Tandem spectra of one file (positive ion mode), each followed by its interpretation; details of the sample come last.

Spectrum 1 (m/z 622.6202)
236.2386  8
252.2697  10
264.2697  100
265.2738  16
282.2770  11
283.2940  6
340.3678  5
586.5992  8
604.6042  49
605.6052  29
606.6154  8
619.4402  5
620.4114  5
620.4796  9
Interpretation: Tentatively the lipid Cer 40:1;O2 (C40H79NO3, [M+H]+). (p = 0.70). RT 747 s.
Assigned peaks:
236.2386 = C16H30N+
252.2697 = C17H34N+
264.2697 = C18H34N+
282.2770 = C18H36NO+
586.5992 = C40H76NO+ loss of 2 H2O
604.6042 = C40H78NO2+ loss of H2O

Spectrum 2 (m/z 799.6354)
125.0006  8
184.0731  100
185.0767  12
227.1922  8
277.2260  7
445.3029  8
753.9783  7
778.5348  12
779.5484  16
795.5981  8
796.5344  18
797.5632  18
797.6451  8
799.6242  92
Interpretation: Tentatively the lipid SM 40:3;O3 (C45H87N2O7P, [M+H]+). (p = 0.56). RT 650 s.
Assigned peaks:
125.0006 = C2H6O4P+
184.0731 = C5H15NO4P+
799.6242 = C45H88N2O7P+ precursor

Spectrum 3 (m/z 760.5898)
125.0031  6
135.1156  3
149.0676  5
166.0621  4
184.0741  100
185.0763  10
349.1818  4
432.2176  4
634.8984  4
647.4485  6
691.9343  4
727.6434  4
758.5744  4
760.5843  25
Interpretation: Likely formula C42H82NO8P ([M+H]+, ion C42H83NO8P+). Class: Glycerophospholipids. (p = 0.91). RT 634 s.

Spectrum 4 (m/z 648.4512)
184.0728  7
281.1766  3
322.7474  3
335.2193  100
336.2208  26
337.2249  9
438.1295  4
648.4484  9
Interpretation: Tentative composition C36H64NaO8+. The selected precursor is its M+1 isotope peak. (p = 0.51). RT 588 s.

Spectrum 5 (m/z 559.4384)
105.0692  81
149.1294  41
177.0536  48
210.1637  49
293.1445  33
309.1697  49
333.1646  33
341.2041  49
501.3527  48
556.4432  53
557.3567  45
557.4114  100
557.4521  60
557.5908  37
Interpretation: Tentative composition C33H60NaO5+. This ion alone may not settle the call. RT 728 s.

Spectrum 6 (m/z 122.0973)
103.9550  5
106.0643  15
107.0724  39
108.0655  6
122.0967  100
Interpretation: [M+H]+ of C8H11N; best candidate, uncertain: N,N-Dimethylaniline, CN(C)c1ccccc1. (p = 0.64). RT 759 s.
Structure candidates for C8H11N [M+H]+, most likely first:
64% N,N-Dimethylaniline, CN(C)c1ccccc1
36% something else
Assigned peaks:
106.0643 = C7H8N+ loss of CH4
122.0967 = C8H12N+ precursor

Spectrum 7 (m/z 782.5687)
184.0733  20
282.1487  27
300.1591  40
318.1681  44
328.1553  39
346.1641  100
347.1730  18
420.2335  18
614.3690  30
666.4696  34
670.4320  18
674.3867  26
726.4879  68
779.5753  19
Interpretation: Tentatively the lipid PC 36:4 (C44H80NO8P, [M+H]+). (p = 0.56). RT 731 s.
Assigned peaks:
184.0733 = C5H15NO4P+
666.4696 = C41H65NO4P+ loss of C3H16O4

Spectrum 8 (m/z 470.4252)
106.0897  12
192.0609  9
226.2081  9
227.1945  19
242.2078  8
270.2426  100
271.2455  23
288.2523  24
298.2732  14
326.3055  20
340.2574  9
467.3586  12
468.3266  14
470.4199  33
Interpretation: Likely formula C28H55NO4 ([M+H]+, ion C28H56NO4+). Class: Fatty Acyls. This scan alone may not settle the call. (p = 0.93). RT 709 s.
Structure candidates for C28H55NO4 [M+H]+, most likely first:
38% 2-[dodecanoyl(2-hydroxyethyl)amino]ethyl dodecanoate, CCCCCCCCCCCC(=O)OCCN(CCO)C(=O)CCCCCCCCCCC
7% 2-(2-dodecanoyloxyethylamino)ethyl dodecanoate, CCCCCCCCCCCC(=O)OCCNCCOC(=O)CCCCCCCCCCC
55% something else
Assigned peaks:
270.2426 = C16H32NO2+
288.2523 = C16H34NO3+ loss of C12H22O
298.2732 = C18H36NO2+ loss of C10H20O2
326.3055 = C20H40NO2+ loss of C8H16O2
470.4199 = C28H56NO4+ precursor

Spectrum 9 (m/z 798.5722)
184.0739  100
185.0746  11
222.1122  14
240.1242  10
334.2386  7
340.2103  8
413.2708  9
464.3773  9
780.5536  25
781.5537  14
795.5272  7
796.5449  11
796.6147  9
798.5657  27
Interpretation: Likely the lipid PC 36:4;O (C44H80NO9P, [M+H]+). This scan alone may not settle the call. (p = 0.87). RT 689 s.
Assigned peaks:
222.1122 = C12H16NO3+
240.1242 = C12H18NO4+
334.2386 = C20H32NO3+
340.2103 = C18H30NO5+
780.5536 = C44H79NO8P+ loss of H2O
798.5657 = C44H81NO9P+ precursor

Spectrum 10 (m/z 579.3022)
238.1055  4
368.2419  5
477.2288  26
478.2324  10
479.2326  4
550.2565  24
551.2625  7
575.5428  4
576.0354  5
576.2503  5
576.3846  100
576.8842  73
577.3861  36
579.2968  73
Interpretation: Tentative composition C35H39N4O4+. This scan alone may not settle the call. Much of the strong signal is not assigned to this ion. RT 663 s.

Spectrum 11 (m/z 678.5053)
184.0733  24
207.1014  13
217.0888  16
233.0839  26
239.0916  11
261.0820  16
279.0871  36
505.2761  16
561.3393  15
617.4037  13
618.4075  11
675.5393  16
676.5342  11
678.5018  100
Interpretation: Tentative composition C36H73NO8P+. RT 700 s.

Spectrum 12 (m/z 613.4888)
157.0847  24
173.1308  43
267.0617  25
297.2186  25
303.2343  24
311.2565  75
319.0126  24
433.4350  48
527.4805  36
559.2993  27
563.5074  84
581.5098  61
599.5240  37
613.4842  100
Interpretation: Tentative composition C39H65O5+. This scan alone may not settle the call. Much of the strong signal is not assigned to this ion. RT 685 s.

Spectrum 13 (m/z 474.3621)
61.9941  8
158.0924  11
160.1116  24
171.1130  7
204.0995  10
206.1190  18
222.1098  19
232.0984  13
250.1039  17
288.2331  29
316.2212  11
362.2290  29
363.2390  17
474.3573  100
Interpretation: Tentative composition C29H48NO4+. Class: Piperidines. (p = 0.81). RT 724 s.
Assigned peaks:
160.1116 = C11H14N+
206.1190 = C12H16NO2+
232.0984 = C13H14NO3+
288.2331 = C19H30NO+ loss of C10H18O3
362.2290 = C21H32NO4+ loss of C8H16
474.3573 = C29H48NO4+ precursor

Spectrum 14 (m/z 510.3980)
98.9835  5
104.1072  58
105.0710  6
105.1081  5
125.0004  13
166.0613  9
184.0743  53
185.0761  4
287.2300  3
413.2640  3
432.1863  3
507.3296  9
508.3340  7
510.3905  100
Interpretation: Likely the lipid LPC O-18:0 (C26H56NO6P, [M+H]+). (p = 0.73). RT 490 s.
Assigned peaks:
98.9835 = H4O4P+
104.1072 = C5H14NO+
105.0710 = C8H9+
125.0004 = C2H6O4P+
166.0613 = C5H13NO3P+
510.3905 = C26H57NO6P+ precursor

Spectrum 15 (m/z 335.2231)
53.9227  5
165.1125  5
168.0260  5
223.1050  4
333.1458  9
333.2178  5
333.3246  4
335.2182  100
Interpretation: Tentative composition C18H32NaO4+. This ion alone may not settle the call. RT 585 s.

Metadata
Species: Cyanobacteria
MS platform: maXis
Preparation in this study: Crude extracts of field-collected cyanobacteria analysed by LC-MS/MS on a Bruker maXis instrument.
Study design: A crude extract library of field-collected marine cyanobacteria from Panama and the Red Sea, profiled by LC-MS/MS for natural product discovery. Each run is a different field collection, with no designed comparison between groups.
This injection: method: maXis LC-MS/MS; material: field-collected marine cyanobacteria crude extract
Data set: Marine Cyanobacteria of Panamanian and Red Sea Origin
